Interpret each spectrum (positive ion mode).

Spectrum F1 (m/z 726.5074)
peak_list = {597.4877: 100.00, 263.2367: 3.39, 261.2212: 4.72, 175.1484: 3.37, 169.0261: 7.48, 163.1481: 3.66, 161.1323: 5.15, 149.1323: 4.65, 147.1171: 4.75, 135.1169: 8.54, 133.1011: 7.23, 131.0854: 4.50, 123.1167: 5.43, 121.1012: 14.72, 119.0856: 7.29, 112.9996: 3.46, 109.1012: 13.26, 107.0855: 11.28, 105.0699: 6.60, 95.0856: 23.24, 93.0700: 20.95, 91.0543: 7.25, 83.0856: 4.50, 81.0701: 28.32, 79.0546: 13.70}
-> Tentatively CCC=CCC=CCC=CCCCCCCCC(=O)OC(COC(=O)CCCCCCCC=CCC=CCCCCC)COP(=O)(O)OC or a related isomer (C40H69O8P, [M+NH4]+). Class: Glycerophospholipids. Retention time: 362 s.
Structure candidates for C40H69O8P [M+NH4]+, most likely first: CCC=CCC=CCC=CCCCCCCCC(=O)OC(COC(=O)CCCCCCCC=CCC=CCCCCC)COP(=O)(O)OC 0.66; CCC=CCC=CCC=CCCCCCCCCCC(=O)OC(COC(=O)CCCCCCCC=CCC=CCCC)COP(=O)(O)OC 0.04; not listed 0.30
Peak formulas, by exact mass: 79.0546: C6H7+; 81.0701: C6H9+; 83.0856: C6H11+; 91.0543: C7H7+; 93.0700: C7H9+; 95.0856: C7H11+; 105.0699: C8H9+; 107.0855: C8H11+; 109.1012: C8H13+; 119.0856: C9H11+; 121.1012: C9H13+; 123.1167: C9H15+; 131.0854: C10H11+; 133.1011: C10H13+; 135.1169: C10H15+; 147.1171: C11H15+; 149.1323: C11H17+; 161.1323: C12H17+; 169.0261: C4H10O5P+; 261.2212: C18H29O+

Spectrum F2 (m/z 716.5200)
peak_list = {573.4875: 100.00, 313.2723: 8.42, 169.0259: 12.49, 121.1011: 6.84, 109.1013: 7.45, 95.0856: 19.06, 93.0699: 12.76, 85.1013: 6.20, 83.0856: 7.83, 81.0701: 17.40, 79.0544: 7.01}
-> Ion C39H75NO8P+, likely [M+NH4]+ of C39H71O8P; structure open. Class: Glycerophospholipids. Retention time: 362 s.
Structure candidates for C39H71O8P [M+NH4]+, most likely first: CCC=CCC=CCC=CCCCCCCCC(=O)OC(COC(=O)CCCCCCCCCCCCCCC)COP(=O)(O)OCC 0.30; CCC=CCC=CCC=CCCCCCCCCCC(=O)OC(COC(=O)CCCCCCCCCCCCC)COP(=O)(O)OCC 0.05; CCC=CCC=CCC=CCCCCCCCC(=O)OCC(COP(=O)(O)OCC)OC(=O)CCCCCCCCCCCCCCC (in silico) 0.04; not listed 0.61
Peak formulas, by exact mass: 79.0544: C6H7+; 81.0701: C6H9+; 83.0856: C6H11+; 85.1013: C6H13+; 93.0699: C7H9+; 95.0856: C7H11+; 109.1013: C8H13+; 121.1011: C9H13+; 169.0259: C4H10O5P+; 573.4875: C37H65O4+

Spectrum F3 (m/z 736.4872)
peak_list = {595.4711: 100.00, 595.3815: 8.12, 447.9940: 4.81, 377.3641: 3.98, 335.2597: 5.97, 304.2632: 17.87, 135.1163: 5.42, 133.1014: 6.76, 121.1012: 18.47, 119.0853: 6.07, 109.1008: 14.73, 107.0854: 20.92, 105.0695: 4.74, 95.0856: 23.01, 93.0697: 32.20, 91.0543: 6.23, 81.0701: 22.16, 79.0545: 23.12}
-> Tentatively the lipid PE 34:3 (C39H72NO8P, [M+Na]+). Another ion of the same compound would help confirm this. Retention time: 363 s.
Peak formulas, by exact mass: 79.0545: C6H7+; 81.0701: C6H9+; 91.0543: C7H7+; 93.0697: C7H9+; 95.0856: C7H11+; 105.0695: C8H9+; 107.0854: C8H11+; 109.1008: C8H13+; 119.0853: C9H11+; 121.1012: C9H13+; 133.1014: C10H13+; 135.1163: C10H15+; 304.2632: C20H34NO+

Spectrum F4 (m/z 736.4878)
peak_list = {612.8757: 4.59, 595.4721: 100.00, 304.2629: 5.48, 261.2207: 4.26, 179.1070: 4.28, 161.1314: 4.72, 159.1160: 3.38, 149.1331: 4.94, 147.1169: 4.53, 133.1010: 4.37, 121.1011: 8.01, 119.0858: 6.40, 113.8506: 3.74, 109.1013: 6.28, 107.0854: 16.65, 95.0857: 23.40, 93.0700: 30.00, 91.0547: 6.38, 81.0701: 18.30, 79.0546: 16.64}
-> Tentatively the lipid PE 34:3 (C39H72NO8P, [M+Na]+). Another ion of the same compound would help confirm this. Retention time: 364 s.
Peak formulas, by exact mass: 79.0546: C6H7+; 81.0701: C6H9+; 91.0547: C7H7+; 93.0700: C7H9+; 95.0857: C7H11+; 107.0854: C8H11+; 109.1013: C8H13+; 119.0858: C9H11+; 121.1011: C9H13+; 133.1010: C10H13+; 147.1169: C11H15+; 149.1331: C11H17+; 179.1070: C11H15O2+; 261.2207: C18H29O+; 304.2629: C20H34NO+

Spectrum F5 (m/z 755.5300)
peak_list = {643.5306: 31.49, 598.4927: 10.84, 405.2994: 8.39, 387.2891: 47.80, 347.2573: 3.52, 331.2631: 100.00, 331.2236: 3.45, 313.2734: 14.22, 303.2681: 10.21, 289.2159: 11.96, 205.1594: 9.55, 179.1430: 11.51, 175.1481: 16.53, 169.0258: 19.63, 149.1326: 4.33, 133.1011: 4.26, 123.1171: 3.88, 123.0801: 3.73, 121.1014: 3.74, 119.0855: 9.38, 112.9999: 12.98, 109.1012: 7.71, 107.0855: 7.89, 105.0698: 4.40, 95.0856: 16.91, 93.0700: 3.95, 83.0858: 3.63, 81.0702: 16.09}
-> Small ions: 119.0855 C9H11+, 109.1012 C8H13+, 107.0855 C8H11+, 95.0856 C7H11+, 81.0702 C6H9+. No formula scored well. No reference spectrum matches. Retention time: 365 s.

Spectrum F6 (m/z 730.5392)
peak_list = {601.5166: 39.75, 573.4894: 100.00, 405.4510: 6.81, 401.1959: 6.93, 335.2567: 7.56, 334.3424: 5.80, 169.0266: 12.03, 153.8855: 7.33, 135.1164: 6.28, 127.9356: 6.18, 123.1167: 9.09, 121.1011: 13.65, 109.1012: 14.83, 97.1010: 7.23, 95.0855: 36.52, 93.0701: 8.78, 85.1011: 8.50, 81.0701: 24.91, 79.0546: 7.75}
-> Tentative composition C40H77NO8P+. Retention time: 366 s.
Peak formulas, by exact mass: 79.0546: C6H7+; 81.0701: C6H9+; 85.1011: C6H13+; 93.0701: C7H9+; 95.0855: C7H11+; 97.1010: C7H13+; 109.1012: C8H13+; 121.1011: C9H13+; 123.1167: C9H15+; 135.1164: C10H15+; 169.0266: C4H10O5P+; 573.4894: C37H65O4+

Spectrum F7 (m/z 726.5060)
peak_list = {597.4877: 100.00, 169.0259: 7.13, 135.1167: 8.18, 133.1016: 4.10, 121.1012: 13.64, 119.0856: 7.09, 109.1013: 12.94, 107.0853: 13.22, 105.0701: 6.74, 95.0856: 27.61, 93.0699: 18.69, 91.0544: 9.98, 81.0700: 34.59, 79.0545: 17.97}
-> Tentatively CCC=CCC=CCC=CCCCCCCCC(=O)OC(COC(=O)CCCCCCCC=CCC=CCCCCC)COP(=O)(O)OC or a related isomer (C40H69O8P, [M+NH4]+). Class: Glycerophospholipids. Retention time: 368 s.
Structure candidates for C40H69O8P [M+NH4]+, most likely first: CCC=CCC=CCC=CCCCCCCCC(=O)OC(COC(=O)CCCCCCCC=CCC=CCCCCC)COP(=O)(O)OC 0.66; CCC=CCC=CCC=CCCCCCCCCCC(=O)OC(COC(=O)CCCCCCCC=CCC=CCCC)COP(=O)(O)OC 0.04; not listed 0.30
Peak formulas, by exact mass: 79.0545: C6H7+; 81.0700: C6H9+; 91.0544: C7H7+; 93.0699: C7H9+; 95.0856: C7H11+; 105.0701: C8H9+; 107.0853: C8H11+; 109.1013: C8H13+; 119.0856: C9H11+; 121.1012: C9H13+; 133.1016: C10H13+; 135.1167: C10H15+; 169.0259: C4H10O5P+

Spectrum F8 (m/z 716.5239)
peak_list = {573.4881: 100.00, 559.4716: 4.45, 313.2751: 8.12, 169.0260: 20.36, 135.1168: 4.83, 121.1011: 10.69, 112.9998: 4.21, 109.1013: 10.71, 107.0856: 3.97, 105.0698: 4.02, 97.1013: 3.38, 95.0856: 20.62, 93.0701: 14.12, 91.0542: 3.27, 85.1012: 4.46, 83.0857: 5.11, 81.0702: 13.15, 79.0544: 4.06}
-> Ion C39H75NO8P+, likely [M+NH4]+ of C39H71O8P; structure open. Class: Glycerophospholipids. Retention time: 368 s.
Structure candidates for C39H71O8P [M+NH4]+, most likely first: CCC=CCC=CCC=CCCCCCCCC(=O)OC(COC(=O)CCCCCCCCCCCCCCC)COP(=O)(O)OCC 0.30; CCC=CCC=CCC=CCCCCCCCCCC(=O)OC(COC(=O)CCCCCCCCCCCCC)COP(=O)(O)OCC 0.05; CCC=CCC=CCC=CCCCCCCCC(=O)OCC(COP(=O)(O)OCC)OC(=O)CCCCCCCCCCCCCCC (in silico) 0.04; not listed 0.61
Peak formulas, by exact mass: 79.0544: C6H7+; 81.0702: C6H9+; 83.0857: C6H11+; 85.1012: C6H13+; 93.0701: C7H9+; 95.0856: C7H11+; 105.0698: C8H9+; 109.1013: C8H13+; 112.9998: CH6O4P+; 121.1011: C9H13+; 135.1168: C10H15+; 169.0260: C4H10O5P+; 313.2751: C19H37O3+; 559.4716: C36H63O4+; 573.4881: C37H65O4+

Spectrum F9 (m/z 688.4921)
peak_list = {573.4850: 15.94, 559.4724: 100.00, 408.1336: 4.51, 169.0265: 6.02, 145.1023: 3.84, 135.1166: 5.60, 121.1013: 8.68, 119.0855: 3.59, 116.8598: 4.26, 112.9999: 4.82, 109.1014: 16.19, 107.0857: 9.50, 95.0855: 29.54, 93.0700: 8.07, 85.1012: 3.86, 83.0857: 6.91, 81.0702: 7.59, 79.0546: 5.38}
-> Tentatively CCC=CCC=CCC=CCCCCCCCCCC(=O)OC(COC(=O)CCCCCCCCCCCC)COP(=O)(O)OC or a related isomer (C37H67O8P, [M+NH4]+). Class: Glycerophospholipids. Retention time: 370 s.
Structure candidates for C37H67O8P [M+NH4]+, most likely first: CCC=CCC=CCC=CCCCCCCCC(=O)OC(COC(=O)CCCCCCCCCCCCCC)COP(=O)(O)OC 0.30; CCC=CCC=CCC=CCCCCCCCCCC(=O)OC(COC(=O)CCCCCCCCCCCC)COP(=O)(O)OC 0.05; CCC=CCC=CCC=CCCCCCCCC(=O)OCC(COP(=O)(O)OC)OC(=O)CCCCCCCCCCCCCC (in silico) 0.04; not listed 0.61
Peak formulas, by exact mass: 79.0546: C6H7+; 81.0702: C6H9+; 83.0857: C6H11+; 93.0700: C7H9+; 95.0855: C7H11+; 107.0857: C8H11+; 109.1014: C8H13+; 112.9999: CH6O4P+; 121.1013: C9H13+; 135.1166: C10H15+; 169.0265: C4H10O5P+; 559.4724: C36H63O4+

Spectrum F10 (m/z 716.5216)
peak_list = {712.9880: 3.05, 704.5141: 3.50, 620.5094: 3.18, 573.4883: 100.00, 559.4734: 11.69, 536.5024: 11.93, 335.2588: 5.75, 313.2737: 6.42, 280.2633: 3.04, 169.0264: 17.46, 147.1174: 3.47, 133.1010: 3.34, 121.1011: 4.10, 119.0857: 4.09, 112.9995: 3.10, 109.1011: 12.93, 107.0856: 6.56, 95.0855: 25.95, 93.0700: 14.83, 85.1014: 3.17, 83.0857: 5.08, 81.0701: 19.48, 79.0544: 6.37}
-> Ion C39H75NO8P+, likely [M+NH4]+ of C39H71O8P; structure open. Retention time: 371 s.
Structure candidates for C39H71O8P [M+NH4]+, most likely first: CCC=CCC=CCC=CCCCCCCCC(=O)OC(COC(=O)CCCCCCCCCCCCCCC)COP(=O)(O)OCC 0.30; CCC=CCC=CCC=CCCCCCCCCCC(=O)OC(COC(=O)CCCCCCCCCCCCC)COP(=O)(O)OCC 0.05; CCC=CCC=CCC=CCCCCCCCC(=O)OCC(COP(=O)(O)OCC)OC(=O)CCCCCCCCCCCCCCC (in silico) 0.04; not listed 0.61
Peak formulas, by exact mass: 79.0544: C6H7+; 81.0701: C6H9+; 83.0857: C6H11+; 93.0700: C7H9+; 95.0855: C7H11+; 107.0856: C8H11+; 109.1011: C8H13+; 119.0857: C9H11+; 121.1011: C9H13+; 169.0264: C4H10O5P+; 313.2737: C19H37O3+; 335.2588: C21H35O3+; 536.5024: C34H66NO3+; 559.4734: C36H63O4+; 573.4883: C37H65O4+

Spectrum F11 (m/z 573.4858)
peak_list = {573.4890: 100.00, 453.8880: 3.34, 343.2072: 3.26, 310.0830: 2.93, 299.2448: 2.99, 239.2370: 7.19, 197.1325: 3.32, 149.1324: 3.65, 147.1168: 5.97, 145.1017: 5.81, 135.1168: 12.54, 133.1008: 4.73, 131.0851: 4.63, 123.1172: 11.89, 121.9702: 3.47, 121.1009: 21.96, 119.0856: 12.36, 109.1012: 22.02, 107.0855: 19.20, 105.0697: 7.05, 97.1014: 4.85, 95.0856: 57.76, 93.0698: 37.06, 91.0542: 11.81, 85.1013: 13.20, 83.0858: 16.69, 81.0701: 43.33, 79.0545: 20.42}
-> Small ions: 149.1324 C11H17+, 147.1168 C11H15+, 145.1017 C11H13+, 135.1168 C10H15+, 133.1008 C10H13+, 123.1172 C9H15+, 121.1009 C9H13+, 119.0856 C9H11+, 109.1012 C8H13+, 107.0855 C8H11+, 105.0697 C8H9+, 97.1014 C7H13+, 95.0856 C7H11+, 93.0698 C7H9+, 91.0542 C7H7+, 85.1013 C6H13+, 83.0858 C6H11+, 81.0701 C6H9+, 79.0545 C6H7+. Candidate ion formulas, none certain: C32H65N2O6+ (score 0.22, explains 97%). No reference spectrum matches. Retention time: 372 s.

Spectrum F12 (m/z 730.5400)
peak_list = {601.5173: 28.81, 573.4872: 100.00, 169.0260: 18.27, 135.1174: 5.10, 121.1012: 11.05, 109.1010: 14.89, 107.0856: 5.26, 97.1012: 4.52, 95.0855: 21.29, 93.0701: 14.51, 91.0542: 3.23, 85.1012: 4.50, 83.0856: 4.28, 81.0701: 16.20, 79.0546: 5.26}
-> Tentative composition C40H77NO8P+. Retention time: 372 s.
Peak formulas, by exact mass: 79.0546: C6H7+; 81.0701: C6H9+; 83.0856: C6H11+; 85.1012: C6H13+; 93.0701: C7H9+; 95.0855: C7H11+; 97.1012: C7H13+; 107.0856: C8H11+; 109.1010: C8H13+; 121.1012: C9H13+; 135.1174: C10H15+; 169.0260: C4H10O5P+; 573.4872: C37H65O4+

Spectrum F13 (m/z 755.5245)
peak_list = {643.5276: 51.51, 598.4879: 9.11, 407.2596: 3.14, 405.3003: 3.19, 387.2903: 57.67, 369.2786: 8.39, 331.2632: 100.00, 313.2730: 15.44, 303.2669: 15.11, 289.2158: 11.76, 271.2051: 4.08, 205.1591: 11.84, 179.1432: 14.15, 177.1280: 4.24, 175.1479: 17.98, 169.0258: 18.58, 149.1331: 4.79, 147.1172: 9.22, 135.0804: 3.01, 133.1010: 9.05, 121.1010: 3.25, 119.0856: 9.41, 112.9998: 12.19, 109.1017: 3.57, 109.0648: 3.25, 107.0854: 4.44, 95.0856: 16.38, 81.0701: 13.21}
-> Small ions: 147.1172 C11H15+, 133.1010 C10H13+, 119.0856 C9H11+, 95.0856 C7H11+, 81.0701 C6H9+. No formula scored well. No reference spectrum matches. Retention time: 372 s.

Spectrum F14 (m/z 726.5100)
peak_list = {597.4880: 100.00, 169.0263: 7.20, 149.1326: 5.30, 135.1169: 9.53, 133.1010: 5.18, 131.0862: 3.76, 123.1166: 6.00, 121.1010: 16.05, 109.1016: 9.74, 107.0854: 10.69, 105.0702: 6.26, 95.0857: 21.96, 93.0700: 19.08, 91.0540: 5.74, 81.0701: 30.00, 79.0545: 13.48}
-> Tentatively CCC=CCC=CCC=CCCCCCCCC(=O)OC(COC(=O)CCCCCCCC=CCC=CCCCCC)COP(=O)(O)OC or a related isomer (C40H69O8P, [M+NH4]+). Class: Glycerophospholipids. Retention time: 373 s.
Structure candidates for C40H69O8P [M+NH4]+, most likely first: CCC=CCC=CCC=CCCCCCCCC(=O)OC(COC(=O)CCCCCCCC=CCC=CCCCCC)COP(=O)(O)OC 0.66; CCC=CCC=CCC=CCCCCCCCCCC(=O)OC(COC(=O)CCCCCCCC=CCC=CCCC)COP(=O)(O)OC 0.04; not listed 0.30
Peak formulas, by exact mass: 79.0545: C6H7+; 81.0701: C6H9+; 91.0540: C7H7+; 93.0700: C7H9+; 95.0857: C7H11+; 105.0702: C8H9+; 107.0854: C8H11+; 109.1016: C8H13+; 121.1010: C9H13+; 123.1166: C9H15+; 133.1010: C10H13+; 135.1169: C10H15+; 149.1326: C11H17+; 169.0263: C4H10O5P+

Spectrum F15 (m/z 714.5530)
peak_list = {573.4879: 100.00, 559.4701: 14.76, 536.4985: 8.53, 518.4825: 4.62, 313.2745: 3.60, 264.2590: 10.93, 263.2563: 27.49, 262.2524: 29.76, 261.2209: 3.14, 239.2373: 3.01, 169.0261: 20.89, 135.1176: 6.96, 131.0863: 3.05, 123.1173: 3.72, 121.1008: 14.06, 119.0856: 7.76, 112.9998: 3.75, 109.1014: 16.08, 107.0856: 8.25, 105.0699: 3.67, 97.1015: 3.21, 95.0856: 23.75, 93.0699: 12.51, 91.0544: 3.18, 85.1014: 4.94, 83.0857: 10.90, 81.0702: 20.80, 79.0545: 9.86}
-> Tentatively the lipid HexCer 34:2;O3 (C40H75NO9, [M+H]+). Retention time: 374 s.
Peak formulas, by exact mass: 79.0545: C6H7+; 81.0702: C6H9+; 83.0857: C6H11+; 85.1014: C6H13+; 93.0699: C7H9+; 95.0856: C7H11+; 107.0856: C8H11+; 109.1014: C8H13+; 119.0856: C9H11+; 121.1008: C9H13+; 135.1176: C10H15+; 262.2524: C18H32N+; 573.4879: C37H65O4+

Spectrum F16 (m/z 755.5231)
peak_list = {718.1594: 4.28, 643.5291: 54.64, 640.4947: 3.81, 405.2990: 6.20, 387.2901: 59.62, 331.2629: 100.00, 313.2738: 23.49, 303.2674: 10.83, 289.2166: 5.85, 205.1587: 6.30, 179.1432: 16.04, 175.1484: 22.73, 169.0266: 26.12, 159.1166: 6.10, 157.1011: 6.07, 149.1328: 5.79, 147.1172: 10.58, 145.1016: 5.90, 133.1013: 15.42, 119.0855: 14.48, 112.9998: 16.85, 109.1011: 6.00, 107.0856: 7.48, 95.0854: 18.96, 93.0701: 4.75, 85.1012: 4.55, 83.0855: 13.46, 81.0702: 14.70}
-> Candidate ion formulas, none certain: C42H76O9P+ (score 0.68, explains 96%). If right, neutral C42H75O9P, [M+H]+. If C42H76O9P+: peaks explained: 643.5291 C41H71O5+, 405.2990 C25H41O4+, 387.2901 C25H39O3+, 331.2629 C22H35O2+, 313.2738 C19H37O3+, 289.2166 C19H29O2+, 205.1587 C14H21O+, 179.1432 C12H19O+, 175.1484 C13H19+, 169.0266 C4H10O5P+, 159.1166 C12H15+, 157.1011 C12H13+, 149.1328 C11H17+, 147.1172 C11H15+, 145.1016 C11H13+, 133.1013 C10H13+, 119.0855 C9H11+, 112.9998 CH6O4P+, 109.1011 C8H13+, 107.0856 C8H11+, 95.0854 C7H11+, 93.0701 C7H9+, 85.1012 C6H13+, 83.0855 C6H11+, 81.0702 C6H9+. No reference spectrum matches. Retention time: 377 s.

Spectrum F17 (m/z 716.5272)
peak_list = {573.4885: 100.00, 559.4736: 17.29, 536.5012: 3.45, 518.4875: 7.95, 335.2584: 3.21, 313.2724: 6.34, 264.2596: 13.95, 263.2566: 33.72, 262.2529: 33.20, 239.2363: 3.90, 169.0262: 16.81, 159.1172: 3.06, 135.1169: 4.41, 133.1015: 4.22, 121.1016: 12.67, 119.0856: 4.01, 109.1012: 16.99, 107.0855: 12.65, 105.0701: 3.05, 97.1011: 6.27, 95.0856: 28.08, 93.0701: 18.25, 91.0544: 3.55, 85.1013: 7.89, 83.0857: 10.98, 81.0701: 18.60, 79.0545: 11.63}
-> Small ions: 121.1016 C9H13+, 109.1012 C8H13+, 107.0855 C8H11+, 97.1011 C7H13+, 95.0856 C7H11+, 93.0701 C7H9+, 85.1013 C6H13+, 83.0857 C6H11+, 81.0701 C6H9+, 79.0545 C6H7+. No formula scored well. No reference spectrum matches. Retention time: 378 s.

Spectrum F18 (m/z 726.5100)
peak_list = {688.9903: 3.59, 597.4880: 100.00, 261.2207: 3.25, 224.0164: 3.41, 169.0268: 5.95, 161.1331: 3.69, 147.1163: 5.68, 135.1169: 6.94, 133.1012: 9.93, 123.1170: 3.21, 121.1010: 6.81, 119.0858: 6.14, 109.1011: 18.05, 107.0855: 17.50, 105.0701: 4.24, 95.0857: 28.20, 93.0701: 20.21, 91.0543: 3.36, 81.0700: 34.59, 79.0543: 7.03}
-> Tentatively CCC=CCC=CCC=CCCCCCCCC(=O)OC(COC(=O)CCCCCCCC=CCC=CCCCCC)COP(=O)(O)OC or a related isomer (C40H69O8P, [M+NH4]+). Class: Glycerophospholipids. Retention time: 380 s.
Structure candidates for C40H69O8P [M+NH4]+, most likely first: CCC=CCC=CCC=CCCCCCCCC(=O)OC(COC(=O)CCCCCCCC=CCC=CCCCCC)COP(=O)(O)OC 0.65; CCC=CCC=CCC=CCCCCCCCCCC(=O)OC(COC(=O)CCCCCCCC=CCC=CCCC)COP(=O)(O)OC 0.04; not listed 0.31
Peak formulas, by exact mass: 79.0543: C6H7+; 81.0700: C6H9+; 93.0701: C7H9+; 95.0857: C7H11+; 105.0701: C8H9+; 107.0855: C8H11+; 109.1011: C8H13+; 119.0858: C9H11+; 121.1010: C9H13+; 133.1012: C10H13+; 135.1169: C10H15+; 147.1163: C11H15+; 169.0268: C4H10O5P+

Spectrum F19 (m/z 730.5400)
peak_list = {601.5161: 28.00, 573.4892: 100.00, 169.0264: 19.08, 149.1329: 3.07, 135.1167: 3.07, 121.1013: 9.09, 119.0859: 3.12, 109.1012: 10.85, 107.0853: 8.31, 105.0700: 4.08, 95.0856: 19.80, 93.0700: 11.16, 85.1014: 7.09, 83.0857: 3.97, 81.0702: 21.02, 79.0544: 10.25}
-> Ion C40H77NO8P+, likely [M+NH4]+ of C40H73O8P; structure open. Class: Glycerophospholipids. Retention time: 381 s.
Structure candidates for C40H73O8P [M+NH4]+, most likely first: CCC=CCC=CCC=CCCCCCCCCCC(=O)OC(COC(=O)CCCCCCCCCCCCCCC)COP(=O)(O)OC 0.10; CCC=CCC=CCC=CCCCCCCCC(=O)OC(COC(=O)CCCCCCCCCCCCCCC)COP(=O)(O)OCCC (in silico) 0.05; CCC=CCC=CCC=CCCCCCCCC(=O)OC(COC(=O)CCCCCCCCCCCCCCCCC)COP(=O)(O)OC 0.04; not listed 0.81
Peak formulas, by exact mass: 79.0544: C6H7+; 81.0702: C6H9+; 85.1014: C6H13+; 93.0700: C7H9+; 95.0856: C7H11+; 105.0700: C8H9+; 107.0853: C8H11+; 109.1012: C8H13+; 121.1013: C9H13+; 169.0264: C4H10O5P+; 573.4892: C37H65O4+

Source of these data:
Source: Cucumis melo
MS platform: Q Exactive
Preparation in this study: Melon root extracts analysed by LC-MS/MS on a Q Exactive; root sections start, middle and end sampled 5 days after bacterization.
This injection: time: 5 days; material: root, middle section
Data set: bacterized roots
